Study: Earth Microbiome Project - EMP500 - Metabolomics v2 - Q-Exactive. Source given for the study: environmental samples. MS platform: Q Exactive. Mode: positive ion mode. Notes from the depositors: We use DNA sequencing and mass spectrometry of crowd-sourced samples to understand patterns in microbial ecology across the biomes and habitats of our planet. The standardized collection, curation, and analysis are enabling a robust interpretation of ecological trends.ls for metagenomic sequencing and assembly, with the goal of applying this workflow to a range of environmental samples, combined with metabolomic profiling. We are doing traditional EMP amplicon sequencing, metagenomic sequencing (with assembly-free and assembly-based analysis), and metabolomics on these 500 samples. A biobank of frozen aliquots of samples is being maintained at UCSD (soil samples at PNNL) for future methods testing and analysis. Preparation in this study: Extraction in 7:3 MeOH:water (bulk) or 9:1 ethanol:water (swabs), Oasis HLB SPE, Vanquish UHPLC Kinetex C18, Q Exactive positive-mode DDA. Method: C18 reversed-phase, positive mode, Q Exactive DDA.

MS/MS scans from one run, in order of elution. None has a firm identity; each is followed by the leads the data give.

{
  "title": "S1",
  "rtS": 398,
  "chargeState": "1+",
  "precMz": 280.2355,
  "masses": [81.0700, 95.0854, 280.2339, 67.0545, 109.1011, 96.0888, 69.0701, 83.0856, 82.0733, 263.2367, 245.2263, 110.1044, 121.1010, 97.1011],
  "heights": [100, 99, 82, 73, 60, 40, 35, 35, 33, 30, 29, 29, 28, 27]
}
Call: Composition C18H31O2+; not identified further. What was isolated is the M+1 isotope of that ion.

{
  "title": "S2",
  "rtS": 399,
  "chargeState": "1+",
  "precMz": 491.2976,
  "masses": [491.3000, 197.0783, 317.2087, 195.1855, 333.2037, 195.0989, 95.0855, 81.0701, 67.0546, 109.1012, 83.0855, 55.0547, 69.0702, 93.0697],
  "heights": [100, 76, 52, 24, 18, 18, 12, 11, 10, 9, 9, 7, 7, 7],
  "ion": ["precursor", "C8H14NaO4+", "C18H30NaO3+", "", "C18H30NaO4+", "C9H16NaO3+", "C7H11+", "C6H9+", "C5H7+", "C8H13+", "C6H11+", "C4H7+", "C5H9+", "C7H9+"]
}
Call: Best ion formula, uncertain: C26H44NaO7+.

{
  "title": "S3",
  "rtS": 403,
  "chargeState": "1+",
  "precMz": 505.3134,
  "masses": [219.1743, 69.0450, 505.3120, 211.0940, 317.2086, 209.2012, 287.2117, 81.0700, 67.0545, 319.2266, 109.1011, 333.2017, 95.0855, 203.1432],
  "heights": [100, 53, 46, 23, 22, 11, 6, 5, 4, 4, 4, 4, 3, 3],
  "ion": ["C15H23O+", "", "precursor", "C9H16NaO4+", "C18H30NaO3+", "", "", "C6H9+", "C5H7+", "C20H31O3+", "", "", "", ""]
}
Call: C27H46NaO7+; most likely C27H46O7 as [M+Na]+. No structure assigned. This scan alone may not settle the call.

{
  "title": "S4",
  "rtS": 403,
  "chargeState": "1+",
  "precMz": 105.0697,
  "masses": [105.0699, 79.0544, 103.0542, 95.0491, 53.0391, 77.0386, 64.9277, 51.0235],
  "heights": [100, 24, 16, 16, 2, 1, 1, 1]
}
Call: Composition C8H9+; not identified further.

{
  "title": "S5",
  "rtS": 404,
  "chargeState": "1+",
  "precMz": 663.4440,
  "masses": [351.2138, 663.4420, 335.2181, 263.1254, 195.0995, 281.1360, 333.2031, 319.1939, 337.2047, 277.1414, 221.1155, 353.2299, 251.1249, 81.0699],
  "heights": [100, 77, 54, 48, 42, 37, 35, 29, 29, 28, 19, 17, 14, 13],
  "ion": ["C18H32NaO5+", "precursor", "C18H32NaO4+", "C13H20NaO4+", "C9H16NaO3+", "C13H22NaO5+", "C18H30NaO4+", "", "", "C14H22NaO4+", "C11H18NaO3+", "C18H34NaO5+", "C12H20NaO4+", "C6H9+"]
}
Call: C36H64NaO9+; most likely C36H64O9 as [M+Na]+. No structure assigned. This scan alone may not settle the call.

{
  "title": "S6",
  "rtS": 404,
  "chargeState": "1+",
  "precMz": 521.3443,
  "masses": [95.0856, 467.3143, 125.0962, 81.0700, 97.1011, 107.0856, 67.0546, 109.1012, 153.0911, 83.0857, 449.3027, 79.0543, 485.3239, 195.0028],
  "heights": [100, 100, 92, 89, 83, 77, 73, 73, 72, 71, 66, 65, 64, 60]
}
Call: Losses from the precursor: 2 H2O to 485.3239. By mass alone: 153.0911 C9H13O2+, 125.0962 C8H13O+, 109.1012 C8H13+, 107.0856 C8H11+, 97.1011 C7H13+, 95.0856 C7H11+, 83.0857 C6H11+, 81.0700 C6H9+, 79.0543 C6H7+, 67.0546 C5H7+. Ranked ion formulas (unconfirmed): C28H50NaO7+ (score 0.20, explains 91%). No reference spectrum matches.

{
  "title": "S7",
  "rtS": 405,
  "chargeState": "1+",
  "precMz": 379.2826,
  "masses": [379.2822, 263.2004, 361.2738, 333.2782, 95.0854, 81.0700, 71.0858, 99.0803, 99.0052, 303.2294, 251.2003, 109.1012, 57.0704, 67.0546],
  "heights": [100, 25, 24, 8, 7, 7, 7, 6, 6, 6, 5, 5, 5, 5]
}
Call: Losses from the precursor: CH2O2 to 333.2782. By mass alone: 109.1012 C8H13+, 99.0803 C6H11O+, 95.0854 C7H11+, 81.0700 C6H9+, 71.0858 C5H11+, 67.0546 C5H7+, 57.0704 C4H9+. No confident formula. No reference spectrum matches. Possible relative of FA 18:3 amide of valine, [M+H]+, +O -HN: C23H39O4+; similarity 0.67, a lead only.

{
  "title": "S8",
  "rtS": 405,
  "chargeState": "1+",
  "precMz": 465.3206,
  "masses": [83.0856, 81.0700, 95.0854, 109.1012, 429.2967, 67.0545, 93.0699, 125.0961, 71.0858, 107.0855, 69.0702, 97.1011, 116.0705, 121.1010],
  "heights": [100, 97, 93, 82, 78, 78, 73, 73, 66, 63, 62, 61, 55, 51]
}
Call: By mass alone: 125.0961 C8H13O+, 116.0705 C5H10NO2+, 109.1012 C8H13+, 107.0855 C8H11+, 97.1011 C7H13+, 95.0854 C7H11+, 93.0699 C7H9+, 83.0856 C6H11+, 81.0700 C6H9+, 71.0858 C5H11+, 69.0702 C5H9+, 67.0545 C5H7+. No confident formula. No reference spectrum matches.

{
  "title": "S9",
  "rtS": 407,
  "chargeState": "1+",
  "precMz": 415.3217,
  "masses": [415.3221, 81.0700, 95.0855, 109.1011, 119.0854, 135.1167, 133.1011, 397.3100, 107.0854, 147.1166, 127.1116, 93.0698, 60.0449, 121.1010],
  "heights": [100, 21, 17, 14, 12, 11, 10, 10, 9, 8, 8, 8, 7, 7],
  "ion": ["precursor", "C6H9+", "C7H11+", "C8H13+", "C9H11+", "", "", "C27H41O2+", "C8H11+", "C11H15+", "C8H15O+", "C7H9+", "", ""]
}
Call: C27H43O3+; most likely C27H42O3 as [M+H]+. No structure assigned.

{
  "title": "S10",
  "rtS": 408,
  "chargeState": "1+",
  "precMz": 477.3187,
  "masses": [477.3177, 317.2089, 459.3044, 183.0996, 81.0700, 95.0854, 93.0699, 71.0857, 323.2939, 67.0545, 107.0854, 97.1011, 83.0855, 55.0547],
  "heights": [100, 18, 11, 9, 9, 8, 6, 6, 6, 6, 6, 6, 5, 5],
  "ion": ["precursor", "C18H30NaO3+", "", "C8H16NaO3+", "C6H9+", "C7H11+", "C7H9+", "C5H11+", "C21H39O2+", "C5H7+", "C8H11+", "C7H13+", "C6H11+", "C4H7+"]
}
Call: C26H46NaO6+; most likely C26H46O6 as [M+Na]+. No structure assigned.

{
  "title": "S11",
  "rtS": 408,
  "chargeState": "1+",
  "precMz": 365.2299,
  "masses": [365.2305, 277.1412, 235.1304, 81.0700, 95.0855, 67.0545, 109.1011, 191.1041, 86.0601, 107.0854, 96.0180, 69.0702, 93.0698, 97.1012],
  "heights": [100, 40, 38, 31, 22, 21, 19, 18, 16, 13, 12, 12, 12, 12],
  "ion": ["precursor", "C14H22NaO4+", "C12H20NaO3+", "C6H9+", "C7H11+", "C5H7+", "C8H13+", "C10H16NaO2+", "", "C8H11+", "", "C5H9+", "C7H9+", "C7H13+"]
}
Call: C19H34NaO5+; most likely C19H34O5 as [M+Na]+. No structure assigned. This scan alone may not settle the call.

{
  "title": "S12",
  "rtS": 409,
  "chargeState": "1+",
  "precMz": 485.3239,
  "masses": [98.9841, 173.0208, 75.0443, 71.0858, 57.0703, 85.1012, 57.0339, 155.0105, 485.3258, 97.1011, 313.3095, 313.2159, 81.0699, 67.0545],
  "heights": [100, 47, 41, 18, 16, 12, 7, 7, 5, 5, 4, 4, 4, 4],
  "ion": ["H4O4P+", "C3H10O6P+", "C3H7O2+", "C5H11+", "C4H9+", "C6H13+", "C3H5O+", "C3H8O5P+", "precursor", "C7H13+", "C20H41O2+", "", "", ""]
}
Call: Tentatively the lipid LPG O-17:0 (C23H49O8P, [M+H]+).

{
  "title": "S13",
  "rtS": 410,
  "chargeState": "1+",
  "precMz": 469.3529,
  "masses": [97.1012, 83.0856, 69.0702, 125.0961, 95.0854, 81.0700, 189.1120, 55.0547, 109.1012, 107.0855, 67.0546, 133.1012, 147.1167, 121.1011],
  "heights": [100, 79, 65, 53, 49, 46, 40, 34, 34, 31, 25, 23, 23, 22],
  "ion": ["C7H13+", "C6H11+", "C5H9+", "C8H13O+", "C7H11+", "C6H9+", "C9H17O4+", "C4H7+", "C8H13+", "C8H11+", "C5H7+", "", "C11H15+", ""]
}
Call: Best ion formula, uncertain: C27H49O6+. Another ion of the same compound would help confirm this.

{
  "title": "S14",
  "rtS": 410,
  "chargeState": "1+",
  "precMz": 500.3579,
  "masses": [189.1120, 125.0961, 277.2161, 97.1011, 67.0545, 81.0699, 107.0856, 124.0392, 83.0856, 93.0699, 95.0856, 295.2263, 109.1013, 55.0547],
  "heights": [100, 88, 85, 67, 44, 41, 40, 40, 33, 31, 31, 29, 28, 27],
  "ion": ["C9H17O4+", "C8H13O+", "C18H29O2+", "C7H13+", "C5H7+", "C6H9+", "C8H11+", "", "C6H11+", "C7H9+", "C7H11+", "C18H31O3+", "C8H13+", "C4H7+"]
}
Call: Best ion formula, uncertain: C27H50NO7+.

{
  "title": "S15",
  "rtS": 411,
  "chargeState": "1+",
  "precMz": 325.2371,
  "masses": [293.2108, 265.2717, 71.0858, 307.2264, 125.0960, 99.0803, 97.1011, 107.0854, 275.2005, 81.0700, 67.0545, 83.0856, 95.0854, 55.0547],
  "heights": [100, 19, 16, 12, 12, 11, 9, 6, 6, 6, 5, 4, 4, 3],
  "ion": ["C18H29O3+", "", "C5H11+", "C19H31O3+", "C8H13O+", "C6H11O+", "C7H13+", "C8H11+", "C18H27O2+", "C6H9+", "C5H7+", "C6H11+", "C7H11+", ""]
}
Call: Tentatively the lipid FA 18:3;O2 methyl ester (C19H32O4, [M+H]+).

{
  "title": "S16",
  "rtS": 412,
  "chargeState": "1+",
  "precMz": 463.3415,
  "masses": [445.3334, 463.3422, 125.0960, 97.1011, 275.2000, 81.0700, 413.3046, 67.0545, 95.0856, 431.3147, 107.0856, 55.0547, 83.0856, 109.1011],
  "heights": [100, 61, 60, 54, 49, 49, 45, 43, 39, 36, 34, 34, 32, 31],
  "ion": ["", "precursor", "C8H13O+", "C7H13+", "C18H27O2+", "C6H9+", "C27H41O3+", "C5H7+", "C7H11+", "C27H43O4+", "C8H11+", "C4H7+", "C6H11+", "C8H13+"]
}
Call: Composition C28H47O5+; not identified further. This scan alone may not settle the call.

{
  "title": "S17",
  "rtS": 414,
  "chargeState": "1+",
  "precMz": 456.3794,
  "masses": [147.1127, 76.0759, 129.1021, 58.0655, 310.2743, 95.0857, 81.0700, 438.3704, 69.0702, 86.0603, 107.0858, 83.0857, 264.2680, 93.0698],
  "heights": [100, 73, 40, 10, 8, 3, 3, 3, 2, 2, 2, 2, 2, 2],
  "ion": ["C6H15N2O2+", "C3H10NO+", "C6H13N2O+", "C3H8N+", "C19H36NO2+", "", "", "", "", "", "", "", "", ""]
}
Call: Best ion formula, uncertain: C25H50N3O4+. This scan alone may not settle the call.

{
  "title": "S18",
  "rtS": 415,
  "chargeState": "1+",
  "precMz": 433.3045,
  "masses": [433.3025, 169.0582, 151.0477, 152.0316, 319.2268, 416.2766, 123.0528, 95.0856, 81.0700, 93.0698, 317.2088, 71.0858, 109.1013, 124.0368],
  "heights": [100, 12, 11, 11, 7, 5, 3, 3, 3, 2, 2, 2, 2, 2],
  "ion": ["precursor", "C5H10N2NaO3+", "C5H8N2NaO2+", "C5H7NNaO3+", "C20H31O3+", "C23H39NNaO4+", "C4H8N2NaO+", "C7H11+", "C6H9+", "C7H9+", "C18H30NaO3+", "C5H11+", "C8H13+", "C4H7NNaO2+"]
}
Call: Best ion formula, uncertain: C23H42N2NaO4+.

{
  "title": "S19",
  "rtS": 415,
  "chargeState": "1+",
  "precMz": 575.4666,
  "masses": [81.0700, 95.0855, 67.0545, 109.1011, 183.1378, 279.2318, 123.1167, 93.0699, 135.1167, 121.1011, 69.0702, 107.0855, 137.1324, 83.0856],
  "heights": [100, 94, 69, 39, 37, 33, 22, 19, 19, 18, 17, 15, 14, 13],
  "ion": ["C6H9+", "C7H11+", "C5H7+", "C8H13+", "C11H19O2+", "C18H31O2+", "C9H15+", "C7H9+", "", "", "C5H9+", "C8H11+", "C10H17+", "C6H11+"]
}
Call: Best ion formula, uncertain: C36H63O5+. Class: Glycerolipids.

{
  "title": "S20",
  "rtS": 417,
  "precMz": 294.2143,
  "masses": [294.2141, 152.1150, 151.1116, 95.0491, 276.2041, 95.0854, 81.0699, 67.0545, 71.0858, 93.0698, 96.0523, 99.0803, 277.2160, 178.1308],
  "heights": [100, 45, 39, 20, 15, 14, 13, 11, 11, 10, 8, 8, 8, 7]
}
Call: Composition C18H29O3+; not identified further. What was isolated is the M+1 isotope of that ion.

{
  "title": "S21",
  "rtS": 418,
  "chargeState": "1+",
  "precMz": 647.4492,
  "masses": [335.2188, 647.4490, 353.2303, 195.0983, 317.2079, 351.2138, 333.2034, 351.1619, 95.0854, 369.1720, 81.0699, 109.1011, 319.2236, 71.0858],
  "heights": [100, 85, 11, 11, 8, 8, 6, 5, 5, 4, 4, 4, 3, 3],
  "ion": ["C18H32NaO4+", "precursor", "C18H34NaO5+", "C9H16NaO3+", "C18H30NaO3+", "C18H32NaO5+", "C18H30NaO4+", "", "C7H11+", "", "C6H9+", "", "", ""]
}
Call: Composition C36H64NaO8+; not identified further. This scan alone may not settle the call.

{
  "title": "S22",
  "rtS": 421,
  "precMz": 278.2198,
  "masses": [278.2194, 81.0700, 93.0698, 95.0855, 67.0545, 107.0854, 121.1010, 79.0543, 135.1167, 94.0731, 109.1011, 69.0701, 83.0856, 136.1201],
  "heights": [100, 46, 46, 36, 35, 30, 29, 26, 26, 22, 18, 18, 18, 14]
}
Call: Composition C18H29O2+; not identified further. What was isolated is the M+1 isotope of that ion.

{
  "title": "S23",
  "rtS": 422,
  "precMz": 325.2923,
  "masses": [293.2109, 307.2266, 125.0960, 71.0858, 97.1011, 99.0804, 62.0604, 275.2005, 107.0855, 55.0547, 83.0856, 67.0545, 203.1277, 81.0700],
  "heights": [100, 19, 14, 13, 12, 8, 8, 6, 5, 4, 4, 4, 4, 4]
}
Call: By mass alone: 125.0960 C8H13O+, 99.0804 C6H11O+, 97.1011 C7H13+, 71.0858 C5H11+, 62.0604 C2H8NO+. No confident formula. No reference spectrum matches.

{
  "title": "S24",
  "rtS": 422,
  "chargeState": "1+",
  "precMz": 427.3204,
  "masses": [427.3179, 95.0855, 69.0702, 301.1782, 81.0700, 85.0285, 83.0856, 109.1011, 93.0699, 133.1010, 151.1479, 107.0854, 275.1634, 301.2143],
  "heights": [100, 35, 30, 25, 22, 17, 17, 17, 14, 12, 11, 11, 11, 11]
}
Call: By mass alone: 151.1479 C11H19+, 109.1011 C8H13+, 107.0854 C8H11+, 95.0855 C7H11+, 93.0699 C7H9+, 85.0285 C4H5O2+, 83.0856 C6H11+, 81.0700 C6H9+, 69.0702 C5H9+. No confident formula. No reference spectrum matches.

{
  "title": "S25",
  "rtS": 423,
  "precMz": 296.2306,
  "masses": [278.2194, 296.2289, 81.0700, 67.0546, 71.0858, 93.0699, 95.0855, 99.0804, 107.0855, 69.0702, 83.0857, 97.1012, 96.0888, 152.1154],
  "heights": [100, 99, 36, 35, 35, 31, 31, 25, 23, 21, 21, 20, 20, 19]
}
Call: Composition C18H31O3+; not identified further. What was isolated is the M+1 isotope of that ion.

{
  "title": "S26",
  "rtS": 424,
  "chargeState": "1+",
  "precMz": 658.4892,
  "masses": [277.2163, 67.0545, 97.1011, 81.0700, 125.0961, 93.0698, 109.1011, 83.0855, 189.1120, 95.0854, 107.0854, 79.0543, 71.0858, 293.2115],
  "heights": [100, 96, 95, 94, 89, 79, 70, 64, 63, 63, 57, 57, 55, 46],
  "ion": ["C18H29O2+", "C5H7+", "C7H13+", "C6H9+", "C8H13O+", "C7H9+", "C8H13+", "C6H11+", "C9H17O4+", "C7H11+", "C8H11+", "C6H7+", "C5H11+", "C18H29O3+"]
}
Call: Best ion formula, uncertain: C36H68NO9+. Another ion of the same compound would help confirm this.

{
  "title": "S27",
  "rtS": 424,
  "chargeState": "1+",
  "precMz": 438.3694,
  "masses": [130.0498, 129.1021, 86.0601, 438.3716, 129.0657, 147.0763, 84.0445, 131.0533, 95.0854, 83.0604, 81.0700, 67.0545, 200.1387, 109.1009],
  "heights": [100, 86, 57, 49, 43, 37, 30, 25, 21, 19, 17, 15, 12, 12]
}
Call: By mass alone: 147.0763 C5H11N2O3+, 130.0498 C5H8NO3+, 129.1021 C6H13N2O+, 129.0657 C5H9N2O2+, 109.1009 C8H13+, 95.0854 C7H11+, 86.0601 C4H8NO+, 84.0445 C4H6NO+, 83.0604 C4H7N2+, 81.0700 C6H9+, 67.0545 C5H7+. Often a marker: 84.0445 (glutamate or glutamine fragment); isomers are possible. No confident formula. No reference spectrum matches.

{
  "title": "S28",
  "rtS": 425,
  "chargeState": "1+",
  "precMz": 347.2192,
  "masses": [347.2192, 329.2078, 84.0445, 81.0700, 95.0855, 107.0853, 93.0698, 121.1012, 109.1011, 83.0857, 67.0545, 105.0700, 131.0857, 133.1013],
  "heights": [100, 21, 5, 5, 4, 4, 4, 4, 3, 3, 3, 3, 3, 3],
  "ion": ["precursor", "C19H30NaO3+", "", "C6H9+", "C7H11+", "C8H11+", "C7H9+", "", "C8H13+", "C6H11+", "C5H7+", "C8H9+", "C10H11+", ""]
}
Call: Best ion formula, uncertain: C19H32NaO4+. This scan alone may not settle the call.

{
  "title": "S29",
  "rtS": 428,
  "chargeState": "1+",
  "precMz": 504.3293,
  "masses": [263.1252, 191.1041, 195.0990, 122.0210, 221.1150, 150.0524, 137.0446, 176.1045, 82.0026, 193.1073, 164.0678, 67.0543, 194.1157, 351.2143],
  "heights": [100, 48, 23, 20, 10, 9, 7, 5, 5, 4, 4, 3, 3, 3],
  "ion": ["C13H20NaO4+", "C10H16NaO2+", "C9H16NaO3+", "C4H5NNaO2+", "C11H18NaO3+", "C6H9NNaO2+", "C4H9O5+", "C9H15NNaO+", "", "", "", "", "", ""]
}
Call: Best ion formula, uncertain: C27H47NNaO6+. This scan alone may not settle the call.
